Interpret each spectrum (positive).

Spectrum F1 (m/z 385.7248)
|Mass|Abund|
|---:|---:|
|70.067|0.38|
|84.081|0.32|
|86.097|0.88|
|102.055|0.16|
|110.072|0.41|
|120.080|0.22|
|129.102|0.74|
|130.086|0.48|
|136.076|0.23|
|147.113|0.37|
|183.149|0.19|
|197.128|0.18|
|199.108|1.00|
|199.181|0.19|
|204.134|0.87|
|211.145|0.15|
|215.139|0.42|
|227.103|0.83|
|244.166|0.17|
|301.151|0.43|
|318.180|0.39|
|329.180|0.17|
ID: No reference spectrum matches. Formula: undetermined. Small ions: 86.097 C5H12N+, 84.081 C5H10N+, 70.067 C4H8N+. Possible markers: 86.097 (leucine or isoleucine immonium), 84.081 (lysine or pipecolate immonium), 70.067 (proline immonium). Retention time: 2.7 min.

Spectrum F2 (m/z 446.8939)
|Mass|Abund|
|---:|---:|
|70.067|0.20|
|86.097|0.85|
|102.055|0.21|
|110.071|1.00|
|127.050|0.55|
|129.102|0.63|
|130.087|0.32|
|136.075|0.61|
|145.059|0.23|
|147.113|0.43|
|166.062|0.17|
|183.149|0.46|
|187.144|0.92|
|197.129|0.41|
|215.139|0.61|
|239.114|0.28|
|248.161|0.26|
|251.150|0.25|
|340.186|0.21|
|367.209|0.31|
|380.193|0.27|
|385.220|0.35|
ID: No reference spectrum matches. Formula: undetermined. Small ions: 145.059 C5H9N2O3+, 102.055 C4H8NO2+, 86.097 C5H12N+. Possible markers: 86.097 (leucine or isoleucine immonium). Retention time: 2.7 min.

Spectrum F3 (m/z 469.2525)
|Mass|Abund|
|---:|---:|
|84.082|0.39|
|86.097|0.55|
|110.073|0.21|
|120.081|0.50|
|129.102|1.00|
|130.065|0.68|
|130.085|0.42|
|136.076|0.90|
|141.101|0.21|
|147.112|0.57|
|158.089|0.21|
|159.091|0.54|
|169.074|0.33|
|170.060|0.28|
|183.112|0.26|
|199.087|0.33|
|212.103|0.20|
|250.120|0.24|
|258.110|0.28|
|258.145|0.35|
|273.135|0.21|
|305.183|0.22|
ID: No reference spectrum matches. Candidate ion formulas, none certain: C27H37N2O3S+ (score 0.12, explains 96%). Small ions: 86.097 C5H12N+, 84.082 C5H10N+. Possible markers: 86.097 (leucine or isoleucine immonium), 84.082 (lysine or pipecolate immonium). Retention time: 2.8 min.

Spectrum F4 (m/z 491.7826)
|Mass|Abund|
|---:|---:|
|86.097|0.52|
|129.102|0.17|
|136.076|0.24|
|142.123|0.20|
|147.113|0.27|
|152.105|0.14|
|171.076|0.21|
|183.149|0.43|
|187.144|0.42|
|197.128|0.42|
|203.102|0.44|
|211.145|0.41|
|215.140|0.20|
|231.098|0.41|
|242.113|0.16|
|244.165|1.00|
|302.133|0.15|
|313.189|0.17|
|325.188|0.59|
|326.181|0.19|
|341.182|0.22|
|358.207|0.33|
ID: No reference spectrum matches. Formula: undetermined. Small ions: 86.097 C5H12N+. Possible markers: 86.097 (leucine or isoleucine immonium). Retention time: 2.8 min.

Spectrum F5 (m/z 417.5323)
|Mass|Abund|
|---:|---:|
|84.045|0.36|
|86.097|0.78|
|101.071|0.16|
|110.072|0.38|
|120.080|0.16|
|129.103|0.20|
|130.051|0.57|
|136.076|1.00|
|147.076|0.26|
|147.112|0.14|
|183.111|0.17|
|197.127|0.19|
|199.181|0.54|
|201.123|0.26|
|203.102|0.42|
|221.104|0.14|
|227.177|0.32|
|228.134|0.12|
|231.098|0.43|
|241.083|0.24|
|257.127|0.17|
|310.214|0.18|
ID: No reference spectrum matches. Formula: undetermined. Small ions: 101.071 C4H9N2O+, 86.097 C5H12N+, 84.045 C4H6NO+. Possible markers: 86.097 (leucine or isoleucine immonium), 84.045 (glutamate or glutamine fragment). Retention time: 2.8 min.

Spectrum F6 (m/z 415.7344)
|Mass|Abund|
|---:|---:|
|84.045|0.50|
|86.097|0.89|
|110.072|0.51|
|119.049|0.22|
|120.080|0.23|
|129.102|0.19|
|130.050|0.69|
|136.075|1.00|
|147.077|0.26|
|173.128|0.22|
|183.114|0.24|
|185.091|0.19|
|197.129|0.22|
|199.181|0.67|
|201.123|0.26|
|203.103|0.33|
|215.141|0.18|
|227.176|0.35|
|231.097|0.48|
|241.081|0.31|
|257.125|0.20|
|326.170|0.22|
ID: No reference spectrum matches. Formula: undetermined. Small ions: 86.097 C5H12N+, 84.045 C4H6NO+. Possible markers: 86.097 (leucine or isoleucine immonium), 84.045 (glutamate or glutamine fragment). Retention time: 2.8 min.

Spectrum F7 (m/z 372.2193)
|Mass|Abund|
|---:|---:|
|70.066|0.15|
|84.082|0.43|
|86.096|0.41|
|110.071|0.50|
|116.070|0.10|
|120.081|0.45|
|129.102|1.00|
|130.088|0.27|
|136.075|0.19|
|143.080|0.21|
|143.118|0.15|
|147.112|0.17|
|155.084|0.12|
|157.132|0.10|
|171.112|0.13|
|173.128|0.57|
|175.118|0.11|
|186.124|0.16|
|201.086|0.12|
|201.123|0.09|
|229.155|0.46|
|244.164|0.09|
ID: Best ion formula, uncertain: C15H34NO9+. The call may need more than this one scan. Much of the strong signal is not assigned to this ion. Retention time: 2.8 min.

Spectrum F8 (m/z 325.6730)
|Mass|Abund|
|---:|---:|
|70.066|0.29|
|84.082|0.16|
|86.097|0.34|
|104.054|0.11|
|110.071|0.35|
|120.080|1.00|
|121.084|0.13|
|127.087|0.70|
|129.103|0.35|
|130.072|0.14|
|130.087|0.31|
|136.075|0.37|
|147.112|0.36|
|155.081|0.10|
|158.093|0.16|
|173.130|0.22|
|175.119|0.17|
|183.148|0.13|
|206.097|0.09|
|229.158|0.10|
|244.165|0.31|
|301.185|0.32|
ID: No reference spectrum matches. Formula: undetermined. Small ions: 86.097 C5H12N+, 84.082 C5H10N+, 70.066 C4H8N+. Possible markers: 86.097 (leucine or isoleucine immonium), 84.082 (lysine or pipecolate immonium), 70.066 (proline immonium). Retention time: 2.7 min.

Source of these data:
Source: Mus musculus
Instrument: impact
Method: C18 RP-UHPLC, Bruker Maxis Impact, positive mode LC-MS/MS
